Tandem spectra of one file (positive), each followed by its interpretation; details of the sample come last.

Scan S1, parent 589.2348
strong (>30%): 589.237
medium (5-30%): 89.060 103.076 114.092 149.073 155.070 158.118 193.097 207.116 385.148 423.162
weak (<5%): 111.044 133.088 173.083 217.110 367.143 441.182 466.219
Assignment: Fragments with one fitting formula: 89.060 C4H9O2+. Retention 3.9 min.

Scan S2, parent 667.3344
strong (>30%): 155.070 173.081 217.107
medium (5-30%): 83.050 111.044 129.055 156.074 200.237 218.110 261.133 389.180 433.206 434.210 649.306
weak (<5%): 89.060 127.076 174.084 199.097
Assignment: Formula candidates: C35H47N4O9+ 0.15. Retention 4.2 min.

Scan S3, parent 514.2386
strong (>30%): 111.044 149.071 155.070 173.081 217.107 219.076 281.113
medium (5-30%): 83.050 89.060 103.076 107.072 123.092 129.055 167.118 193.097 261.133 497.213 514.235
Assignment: Formula candidates: C23H36N3O10+ 0.44; C27H36N3O5S+ 0.14. Neutral losses: NH3 to 497.213. Fragments with one fitting formula: 123.092 C7H11N2+, 89.060 C4H9O2+. Retention 4.5 min.

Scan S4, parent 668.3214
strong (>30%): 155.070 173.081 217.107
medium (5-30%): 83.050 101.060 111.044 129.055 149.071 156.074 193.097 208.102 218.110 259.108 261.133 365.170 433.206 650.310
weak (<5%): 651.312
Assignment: Not annotated. Retention 5.4 min.

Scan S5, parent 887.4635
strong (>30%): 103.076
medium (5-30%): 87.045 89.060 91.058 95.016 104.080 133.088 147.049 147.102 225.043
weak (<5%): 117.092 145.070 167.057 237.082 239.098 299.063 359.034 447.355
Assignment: Fragments with one fitting formula: 89.060 C4H9O2+, 87.045 C4H7O2+. Retention 10.3 min.

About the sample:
Organism or sample type: Homo sapiens
MS platform: Q Exactive
Study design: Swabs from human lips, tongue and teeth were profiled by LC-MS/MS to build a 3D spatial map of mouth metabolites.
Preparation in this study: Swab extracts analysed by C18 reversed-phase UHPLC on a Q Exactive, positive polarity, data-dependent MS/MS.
Material: mouth swab
Method: C18 RP-UHPLC, Q Exactive, positive mode
Dataset: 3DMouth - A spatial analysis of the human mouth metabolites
